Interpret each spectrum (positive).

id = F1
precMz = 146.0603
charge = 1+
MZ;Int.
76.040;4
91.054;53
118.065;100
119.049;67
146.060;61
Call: Composition C9H8NO+; not identified further. This scan alone may not settle the call. RT 71 s.
Fragment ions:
146.060 precursor
119.049 C8H7O+ loss of HCN
118.065 C8H8N+ loss of CO
91.054 C7H7+ loss of C2HNO

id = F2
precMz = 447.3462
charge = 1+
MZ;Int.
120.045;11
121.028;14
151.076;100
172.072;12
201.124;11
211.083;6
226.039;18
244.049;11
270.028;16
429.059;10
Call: Ion formula probably C28H47O4+. This scan alone may not settle the call. RT 50 s.
Fragment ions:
151.076 C9H11O2+
121.028 C7H5O2+

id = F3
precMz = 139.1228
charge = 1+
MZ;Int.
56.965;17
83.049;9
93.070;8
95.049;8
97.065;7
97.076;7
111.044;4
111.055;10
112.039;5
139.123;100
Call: Ion formula probably C8H15N2+. Another ion of the same compound would help confirm this. RT 67 s.

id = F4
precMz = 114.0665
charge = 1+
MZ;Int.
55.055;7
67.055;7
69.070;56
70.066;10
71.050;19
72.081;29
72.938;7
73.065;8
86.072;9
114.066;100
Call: Ion formula probably C4H8N3O+. Possibly formed in the source. RT 58 s.

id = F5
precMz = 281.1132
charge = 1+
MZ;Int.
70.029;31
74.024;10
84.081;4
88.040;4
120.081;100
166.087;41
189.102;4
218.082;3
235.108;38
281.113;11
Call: Tentatively beta-aspartyl-phenylalanine, NC(CC(=O)NC(Cc1ccccc1)C(=O)O)C(=O)O (C13H16N2O5, [M+H]+). RT 71 s.
Fragment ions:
281.113 precursor
235.108 C12H15N2O3+ loss of CH2O2
189.102 C11H13N2O+ loss of C2H4O4
166.087 C9H12NO2+
120.081 C8H10N+
74.024 C2H4NO2+
70.029 C3H4NO+
Possible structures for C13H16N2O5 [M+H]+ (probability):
beta-aspartyl-phenylalanine, NC(CC(=O)NC(Cc1ccccc1)C(=O)O)C(=O)O: 62%
Asp-Phe, NC(CC(=O)O)C(=O)NC(Cc1ccccc1)C(=O)O: 5%
none of these: 33%

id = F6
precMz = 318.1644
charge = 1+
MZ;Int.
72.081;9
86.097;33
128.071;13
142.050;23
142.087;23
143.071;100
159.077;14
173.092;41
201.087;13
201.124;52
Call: Ion C13H24N3O6+, likely [M+H]+ of C13H23N3O6; structure open. This scan alone may not settle the call. RT 39 s.
Fragment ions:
201.124 C9H17N2O3+
201.087 C8H13N2O4+
173.092 C7H13N2O3+
159.077 C6H11N2O3+
143.071 C7H11O3+
142.087 C7H12NO2+
142.050 C6H8NO3+
128.071 C6H10NO2+
86.097 C5H12N+
72.081 C4H10N+

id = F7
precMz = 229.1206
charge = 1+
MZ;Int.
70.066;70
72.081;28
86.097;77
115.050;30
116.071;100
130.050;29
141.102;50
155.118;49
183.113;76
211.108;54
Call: Small ions: 86.097 C5H12N+, 72.081 C4H10N+, 70.066 C4H8N+. Often a marker: 86.097 (leucine or isoleucine immonium), 70.066 (proline immonium); isomers are possible. RT 47 s.

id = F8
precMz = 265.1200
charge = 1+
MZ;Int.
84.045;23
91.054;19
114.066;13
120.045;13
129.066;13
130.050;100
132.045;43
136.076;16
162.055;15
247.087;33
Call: Ion C13H17N2O4+, likely [M+H]+ of C13H16N2O4; structure open. RT 69 s.
Fragment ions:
162.055 C9H8NO2+
136.076 C8H10NO+
132.045 C8H6NO+
130.050 C5H8NO3+
129.066 C5H9N2O2+
120.045 C7H6NO+
91.054 C7H7+
84.045 C4H6NO+
Possible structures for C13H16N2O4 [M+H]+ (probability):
Phenylacetylglutamine, NC(=O)CCC(NC(=O)Cc1ccccc1)C(=O)O: 10%
none of these: 90%

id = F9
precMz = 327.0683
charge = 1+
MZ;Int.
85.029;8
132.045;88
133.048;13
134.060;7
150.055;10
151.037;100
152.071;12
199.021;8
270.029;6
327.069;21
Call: Ion formula probably C12H16NaO9+. This scan alone may not settle the call. RT 48 s.

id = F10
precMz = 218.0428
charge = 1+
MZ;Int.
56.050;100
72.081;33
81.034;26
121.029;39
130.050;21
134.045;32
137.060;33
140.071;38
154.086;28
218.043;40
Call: Composition C9H9NNaO4+; not identified further. Another ion of the same compound would help confirm this. RT 55 s.

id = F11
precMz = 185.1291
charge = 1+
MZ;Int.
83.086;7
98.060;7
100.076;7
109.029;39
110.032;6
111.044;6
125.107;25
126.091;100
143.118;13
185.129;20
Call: Tentatively N-[3-(2-oxopyrrolidin-1-yl)propyl]acetamide, CC(=O)NCCCN1CCCC1=O (C9H16N2O2, [M+H]+). RT 67 s.
Fragment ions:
185.129 precursor
143.118 C7H15N2O+ loss of C2H2O
126.091 C7H12NO+ loss of C2H5NO
125.107 C7H13N2+ loss of C2H4O2
111.044 C6H7O2+ loss of C3H10N2
100.076 C5H10NO+ loss of C4H7NO
98.060 C5H8NO+ loss of C4H9NO
83.086 C6H11+
Possible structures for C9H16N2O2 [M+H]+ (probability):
N-[3-(2-oxopyrrolidin-1-yl)propyl]acetamide, CC(=O)NCCCN1CCCC1=O: 52%
none of these: 48%

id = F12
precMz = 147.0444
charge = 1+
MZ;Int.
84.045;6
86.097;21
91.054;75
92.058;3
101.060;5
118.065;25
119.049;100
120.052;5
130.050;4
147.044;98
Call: Mass differences fit CO to 119.049. Small ions: 91.054 C7H7+, 84.045 C4H6NO+. Often a marker: 91.054 (benzyl or tropylium); isomers are possible. RT 57 s.

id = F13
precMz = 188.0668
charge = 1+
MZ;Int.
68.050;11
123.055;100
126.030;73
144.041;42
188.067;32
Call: Composition C6H10N3O4+; not identified further. RT 34 s.
Fragment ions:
188.067 precursor
144.041 C4H6N3O3+ loss of C2H4O
126.030 C4H4N3O2+ loss of C2H6O2
68.050 C4H6N+

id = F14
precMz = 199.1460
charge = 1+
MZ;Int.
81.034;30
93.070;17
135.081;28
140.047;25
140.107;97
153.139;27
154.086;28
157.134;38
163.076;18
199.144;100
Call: Small ions: 153.139 C9H17N2+, 93.070 C7H9+, 81.034 C5H5O+. RT 70 s.

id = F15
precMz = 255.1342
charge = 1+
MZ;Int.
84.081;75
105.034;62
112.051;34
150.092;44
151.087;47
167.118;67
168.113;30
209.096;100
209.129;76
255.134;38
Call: Ion C12H19N2O4+, likely [M+H]+ of C12H18N2O4; structure open. RT 64 s.
Fragment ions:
255.134 precursor
209.129 C11H17N2O2+ loss of CH2O2
167.118 C9H15N2O+ loss of C3H4O3
151.087 C8H11N2O+
150.092 C9H12NO+
105.034 C7H5O+
84.081 C5H10N+
Possible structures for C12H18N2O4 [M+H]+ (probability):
CC#CC(=O)NCCCCC(NC(C)=O)C(=O)O (in silico): 12%
2-acetamido-6-(5-oxo-2H-pyrrol-1-yl)hexanoic acid, CC(=O)NC(CCCCN1CC=CC1=O)C(=O)O: 9%
none of these: 79%

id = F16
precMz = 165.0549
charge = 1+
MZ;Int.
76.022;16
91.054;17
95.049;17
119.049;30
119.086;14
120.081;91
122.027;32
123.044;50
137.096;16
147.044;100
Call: Mass differences fit H2O to 147.044, C2H2O to 123.044, CH2O2 to 119.049, C2H2O3 to 91.054. Small ions: 91.054 C7H7+. Often a marker: 91.054 (benzyl or tropylium); isomers are possible. RT 46 s.

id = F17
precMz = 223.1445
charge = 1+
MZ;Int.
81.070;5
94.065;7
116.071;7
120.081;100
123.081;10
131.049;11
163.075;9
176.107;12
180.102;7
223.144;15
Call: Ion formula probably C12H19N2O2+. This scan alone may not settle the call. RT 41 s.
Fragment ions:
223.144 precursor
180.102 C10H14NO2+ loss of C2H5N
176.107 C11H14NO+ loss of CH5NO
163.075 C10H11O2+ loss of C2H8N2
131.049 C9H7O+ loss of C3H12N2O
123.081 C8H11O+
120.081 C8H10N+
116.071 C5H10NO2+
94.065 C6H8N+
81.070 C6H9+

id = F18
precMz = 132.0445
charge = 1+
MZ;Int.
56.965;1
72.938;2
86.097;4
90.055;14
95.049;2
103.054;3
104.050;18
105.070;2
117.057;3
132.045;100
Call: Composition C8H6NO+; not identified further. Another ion of the same compound would help confirm this. RT 64 s.

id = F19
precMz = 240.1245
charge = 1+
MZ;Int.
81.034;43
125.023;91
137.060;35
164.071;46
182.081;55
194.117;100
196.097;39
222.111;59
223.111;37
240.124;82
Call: Ion formula probably C12H18NO4+. This scan alone may not settle the call. RT 56 s.
Fragment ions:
240.124 precursor
196.097 C10H14NO3+ loss of C2H4O
194.117 C11H16NO2+ loss of CH2O2
182.081 C9H12NO3+ loss of C3H6O
164.071 C9H10NO2+ loss of C3H8O2
137.060 C8H9O2+
125.023 C6H5O3+
81.034 C5H5O+

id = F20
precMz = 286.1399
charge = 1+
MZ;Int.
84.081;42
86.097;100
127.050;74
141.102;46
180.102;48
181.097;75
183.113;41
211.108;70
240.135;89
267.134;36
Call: Composition C12H20N3O5+; not identified further. This scan alone may not settle the call. RT 55 s.
Fragment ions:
240.135 C11H18N3O3+ loss of CH2O2
211.108 C10H15N2O3+ loss of C2H5NO2
183.113 C9H15N2O2+
181.097 C9H13N2O2+
180.102 C10H14NO2+
141.102 C7H13N2O+
127.050 C5H7N2O2+
86.097 C5H12N+
84.081 C5H10N+

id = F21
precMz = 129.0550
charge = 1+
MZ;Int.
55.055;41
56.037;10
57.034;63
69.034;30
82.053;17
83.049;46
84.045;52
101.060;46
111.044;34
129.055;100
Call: Mass differences fit H2O to 111.044, CO to 101.060, CH2O2 to 83.049, C2H2O3 to 55.055. Small ions: 84.045 C4H6NO+, 83.049 C5H7O+, 69.034 C4H5O+, 57.034 C3H5O+, 55.055 C4H7+. Often a marker: 84.045 (glutamate or glutamine fragment); isomers are possible. RT 43 s.

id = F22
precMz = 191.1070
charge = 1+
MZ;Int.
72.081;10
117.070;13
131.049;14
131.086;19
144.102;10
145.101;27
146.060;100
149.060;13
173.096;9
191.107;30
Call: Composition C12H15O2+; not identified further. RT 30 s.

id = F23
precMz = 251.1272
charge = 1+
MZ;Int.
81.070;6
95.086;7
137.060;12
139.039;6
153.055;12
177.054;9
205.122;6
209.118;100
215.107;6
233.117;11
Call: Probably not a sample metabolite as such: magnesium adduct ion, MgC14H17N3+. RT 29 s.

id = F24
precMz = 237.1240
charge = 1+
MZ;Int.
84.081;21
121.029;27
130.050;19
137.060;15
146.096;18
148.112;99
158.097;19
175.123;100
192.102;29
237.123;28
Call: Composition C12H17N2O3+; not identified further. RT 41 s.
Fragment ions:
237.123 precursor
192.102 C11H14NO2+ loss of CH3NO
175.123 C11H15N2+ loss of CH2O3
158.097 C11H12N+ loss of CH5NO3
148.112 C10H14N+ loss of C2H3NO3
146.096 C10H12N+ loss of C2H5NO3
137.060 C8H9O2+
130.050 C5H8NO3+
121.029 C7H5O2+
84.081 C5H10N+
Possible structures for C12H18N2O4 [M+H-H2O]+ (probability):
pyrraline, NC(CCCCn1c(C=O)ccc1CO)C(=O)O: 25%
none of these: 75%

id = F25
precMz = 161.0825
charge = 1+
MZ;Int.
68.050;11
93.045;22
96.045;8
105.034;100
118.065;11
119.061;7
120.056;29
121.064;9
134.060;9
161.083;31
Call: Ion C8H9N4+, likely [M+H]+ of C8H8N4; structure open. RT 31 s.

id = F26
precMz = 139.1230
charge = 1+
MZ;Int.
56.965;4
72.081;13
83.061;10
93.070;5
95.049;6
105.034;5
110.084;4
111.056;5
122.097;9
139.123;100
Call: Ion C8H15N2+, likely [M+H]+ of C8H14N2; structure open. RT 84 s.
Fragment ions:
139.123 precursor
122.097 C8H12N+ loss of NH3
93.070 C7H9+ loss of CH6N2
83.061 C4H7N2+ loss of C4H8
72.081 C4H10N+ loss of C4H5N
Possible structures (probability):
C4mim, CCCCn1cc[n+](C)c1 as [M]+: 8%
4,5,5-trimethyl-1,4-dihydro-1,3-diazepine, CC1N=CNC=CC1(C)C as [M+H]+: 6%
5-methyl-4-propan-2-yl-1,4-dihydropyrimidine, CC1=CNC=NC1C(C)C as [M+H]+: 4%
none of these: 82%

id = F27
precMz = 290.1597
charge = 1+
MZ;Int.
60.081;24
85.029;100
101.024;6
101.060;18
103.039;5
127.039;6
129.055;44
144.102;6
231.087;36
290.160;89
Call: A weak lead: CAR 6:1;O2, C13H23NO6, [M+H]+. RT 48 s.
Fragment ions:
290.160 precursor
231.087 C10H15O6+ loss of C3H9N
144.102 C7H14NO2+
129.055 C6H9O3+
127.039 C6H7O3+
103.039 C4H7O3+
101.060 C5H9O2+
101.024 C4H5O3+
85.029 C4H5O2+
60.081 C3H10N+

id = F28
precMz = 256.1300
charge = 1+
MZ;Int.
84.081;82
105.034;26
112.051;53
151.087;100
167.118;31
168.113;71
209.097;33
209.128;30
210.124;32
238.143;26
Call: Ion C11H18N3O4+, likely [M+H]+ of C11H17N3O4; structure open. RT 64 s.
Fragment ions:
210.124 C10H16N3O2+ loss of CH2O2
168.113 C8H14N3O+ loss of C3H4O3
167.118 C9H15N2O+ loss of C2H3NO3
151.087 C8H11N2O+
112.051 C4H6N3O+
105.034 C7H5O+
84.081 C5H10N+
Possible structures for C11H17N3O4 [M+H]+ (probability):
CC(=O)NC(CCCCNC(=O)CC#N)C(=O)O (in silico): 21%
none of these: 79%

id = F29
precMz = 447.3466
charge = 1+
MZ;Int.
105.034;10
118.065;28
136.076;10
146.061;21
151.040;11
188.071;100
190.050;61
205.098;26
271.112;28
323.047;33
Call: Small ions: 136.076 C8H10NO+, 118.065 C8H8N+. RT 78 s.

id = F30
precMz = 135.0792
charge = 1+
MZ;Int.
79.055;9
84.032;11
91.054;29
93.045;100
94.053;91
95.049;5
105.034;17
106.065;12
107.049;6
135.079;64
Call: Small ions: 106.065 C7H8N+, 93.045 C5H5N2+, 91.054 C7H7+, 79.055 C6H7+. Often a marker: 91.054 (benzyl or tropylium); isomers are possible. RT 30 s.

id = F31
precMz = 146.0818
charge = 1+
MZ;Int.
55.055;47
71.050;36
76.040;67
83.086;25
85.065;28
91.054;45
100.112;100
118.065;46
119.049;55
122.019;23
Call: Ion C6H12NO3+, likely [M+H]+ of C6H11NO3; structure open. RT 45 s.

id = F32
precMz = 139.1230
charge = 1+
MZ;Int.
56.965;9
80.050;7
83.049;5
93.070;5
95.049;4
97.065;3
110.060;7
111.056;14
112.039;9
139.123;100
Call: Ion formula probably C8H15N2+. This scan alone may not settle the call. RT 42 s.

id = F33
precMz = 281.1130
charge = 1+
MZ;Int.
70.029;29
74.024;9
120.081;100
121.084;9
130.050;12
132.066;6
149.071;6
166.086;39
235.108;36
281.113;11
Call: Tentatively beta-aspartyl-phenylalanine, NC(CC(=O)NC(Cc1ccccc1)C(=O)O)C(=O)O (C13H16N2O5, [M+H]+). RT 60 s.
Fragment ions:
281.113 precursor
235.108 C12H15N2O3+ loss of CH2O2
166.086 C9H12NO2+
149.071 C8H9N2O+
132.066 C5H10NO3+
130.050 C5H8NO3+
120.081 C8H10N+
74.024 C2H4NO2+
70.029 C3H4NO+
Possible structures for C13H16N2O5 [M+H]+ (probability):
beta-aspartyl-phenylalanine, NC(CC(=O)NC(Cc1ccccc1)C(=O)O)C(=O)O: 61%
Asp-Phe, NC(CC(=O)O)C(=O)NC(Cc1ccccc1)C(=O)O: 5%
none of these: 34%

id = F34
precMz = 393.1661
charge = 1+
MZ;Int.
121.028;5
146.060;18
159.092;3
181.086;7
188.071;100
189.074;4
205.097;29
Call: Tentative formulas, best first: C19H25N2O7+ (90% of fragment height). The first would be C19H24N2O7 as [M+H]+. Assuming C19H25N2O7+: assigned ions: 205.097 C11H13N2O2+, 188.071 C11H10NO2+, 181.086 C10H13O3+, 146.060 C9H8NO+, 121.028 C7H5O2+. RT 66 s.

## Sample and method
Organism: Homo sapiens
Acquired on: Q Exactive
Sample: extract: methanol; method: C18 positive ESI, Q Exactive; clinical group: healthy; material: urine
Study: Amerindians UrbanizationGradient
Keywords: feces, urine, skin, urban
